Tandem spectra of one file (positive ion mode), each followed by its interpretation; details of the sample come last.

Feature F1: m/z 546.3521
main peaks (>10%): [146.9816 [C2H5NaO4P+] / 341.3044 [C21H41O3+] / 487.2783 [C23H45NaO7P+ (C3H9N lost)] / 546.3525 [precursor]]
Best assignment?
Likely the lipid LPC 18:0 (C26H54NO7P, [M+Na]+). Estimated probability 0.74. It comes off at 8.8 min.

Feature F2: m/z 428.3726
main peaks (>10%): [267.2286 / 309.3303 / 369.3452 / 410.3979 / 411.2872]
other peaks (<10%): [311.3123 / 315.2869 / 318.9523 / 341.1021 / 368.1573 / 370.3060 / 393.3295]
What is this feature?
Tentative composition C25H50NO4+. It comes off at 8.8 min.

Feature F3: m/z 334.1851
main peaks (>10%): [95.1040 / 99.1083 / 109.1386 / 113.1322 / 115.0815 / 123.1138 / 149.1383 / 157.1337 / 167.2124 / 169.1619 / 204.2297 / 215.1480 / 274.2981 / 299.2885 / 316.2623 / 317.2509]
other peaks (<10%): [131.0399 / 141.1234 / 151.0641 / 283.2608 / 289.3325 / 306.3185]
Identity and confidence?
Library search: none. No formula scored well. Small ions: 157.1337 C8H17N2O+, 113.1322 C8H17+. It comes off at 8.9 min.

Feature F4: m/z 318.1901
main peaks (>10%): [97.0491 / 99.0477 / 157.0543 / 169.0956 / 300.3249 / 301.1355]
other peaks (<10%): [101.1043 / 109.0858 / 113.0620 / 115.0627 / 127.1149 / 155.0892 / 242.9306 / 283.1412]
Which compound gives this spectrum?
The ion is C15H28NO6+. This scan alone may not settle the call. Much of the strong signal is not assigned to this ion. It comes off at 9.1 min.

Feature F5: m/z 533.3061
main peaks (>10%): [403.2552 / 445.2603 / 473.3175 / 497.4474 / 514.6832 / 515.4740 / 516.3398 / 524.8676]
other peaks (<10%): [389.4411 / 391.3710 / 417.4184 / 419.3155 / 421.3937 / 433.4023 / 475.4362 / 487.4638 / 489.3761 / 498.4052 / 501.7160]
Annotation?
Tentative composition C28H46NaO8+. This scan alone may not settle the call. Much of the strong signal is not assigned to this ion. It comes off at 9.1 min.

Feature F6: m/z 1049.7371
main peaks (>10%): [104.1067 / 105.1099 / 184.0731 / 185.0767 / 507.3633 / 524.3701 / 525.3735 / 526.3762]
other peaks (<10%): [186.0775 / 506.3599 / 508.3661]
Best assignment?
Tentative composition C52H109N2O14P2+. The selected precursor is its M+2 isotope peak. Estimated probability 0.58. It comes off at 9.2 min.

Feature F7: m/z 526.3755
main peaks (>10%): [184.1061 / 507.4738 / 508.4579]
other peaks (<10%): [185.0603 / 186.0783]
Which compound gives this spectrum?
The ion is C26H55NO7P+. The selected precursor is its M+2 isotope peak. It comes off at 9.3 min.

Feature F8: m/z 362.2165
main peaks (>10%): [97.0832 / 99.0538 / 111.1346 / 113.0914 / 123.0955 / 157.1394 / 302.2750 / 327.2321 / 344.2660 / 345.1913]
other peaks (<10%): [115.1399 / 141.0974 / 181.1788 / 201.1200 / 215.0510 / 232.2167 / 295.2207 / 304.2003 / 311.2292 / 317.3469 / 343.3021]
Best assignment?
The ion is C17H32NO7+. This scan alone may not settle the call. It comes off at 9.4 min.

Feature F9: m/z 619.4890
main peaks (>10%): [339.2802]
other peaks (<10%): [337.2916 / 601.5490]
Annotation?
Tentative composition C36H68NaO6+. This scan alone may not settle the call. It comes off at 9.5 min.

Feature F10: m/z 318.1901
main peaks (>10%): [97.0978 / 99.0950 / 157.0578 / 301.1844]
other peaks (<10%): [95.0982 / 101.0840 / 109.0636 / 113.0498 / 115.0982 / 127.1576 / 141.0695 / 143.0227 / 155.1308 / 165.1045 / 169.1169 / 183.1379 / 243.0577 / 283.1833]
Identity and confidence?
The ion is C15H28NO6+. This scan alone may not settle the call. Much of the strong signal is not assigned to this ion. It comes off at 9.6 min.

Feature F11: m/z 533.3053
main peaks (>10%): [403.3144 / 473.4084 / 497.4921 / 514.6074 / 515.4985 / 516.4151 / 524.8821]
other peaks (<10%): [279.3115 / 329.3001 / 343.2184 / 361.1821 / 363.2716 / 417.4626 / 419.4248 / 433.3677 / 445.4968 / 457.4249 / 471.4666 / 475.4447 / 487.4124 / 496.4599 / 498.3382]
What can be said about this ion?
Tentative composition C28H46NaO8+. This scan alone may not settle the call. Much of the strong signal is not assigned to this ion. It comes off at 9.7 min.

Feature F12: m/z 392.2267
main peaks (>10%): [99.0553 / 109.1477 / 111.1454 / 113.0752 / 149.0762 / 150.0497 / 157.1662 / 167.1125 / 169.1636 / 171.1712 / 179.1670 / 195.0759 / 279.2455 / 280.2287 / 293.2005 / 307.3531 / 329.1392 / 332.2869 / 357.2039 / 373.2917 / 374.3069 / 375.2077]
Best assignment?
Tentative composition C18H34NO8+. This scan alone may not settle the call. It comes off at 9.8 min.

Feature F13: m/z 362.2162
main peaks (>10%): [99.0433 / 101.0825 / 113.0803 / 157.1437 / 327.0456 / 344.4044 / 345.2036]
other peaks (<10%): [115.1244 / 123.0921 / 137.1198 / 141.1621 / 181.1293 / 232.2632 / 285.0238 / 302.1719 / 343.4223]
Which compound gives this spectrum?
The ion is C17H32NO7+. This scan alone may not settle the call. It comes off at 9.8 min.

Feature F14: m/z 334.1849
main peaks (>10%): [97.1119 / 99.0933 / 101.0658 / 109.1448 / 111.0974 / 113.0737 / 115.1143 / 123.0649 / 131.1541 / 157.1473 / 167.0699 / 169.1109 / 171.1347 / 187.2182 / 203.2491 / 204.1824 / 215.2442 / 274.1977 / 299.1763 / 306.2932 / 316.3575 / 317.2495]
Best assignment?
The ion is C15H28NO7+. This scan alone may not settle the call. Much of the strong signal is not assigned to this ion. It comes off at 9.9 min.

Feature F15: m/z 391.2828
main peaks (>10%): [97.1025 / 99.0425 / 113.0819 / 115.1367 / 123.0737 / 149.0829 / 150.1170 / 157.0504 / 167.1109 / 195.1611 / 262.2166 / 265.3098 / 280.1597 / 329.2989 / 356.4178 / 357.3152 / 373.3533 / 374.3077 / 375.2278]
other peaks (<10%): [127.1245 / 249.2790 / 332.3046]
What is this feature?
The ion is C24H39O4+. This scan alone may not settle the call. It comes off at 9.9 min.

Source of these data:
MS platform: LTQ Velos ETD
Method: LC-MS/MS lipidomics positive mode
Run type: pooled QC
Project: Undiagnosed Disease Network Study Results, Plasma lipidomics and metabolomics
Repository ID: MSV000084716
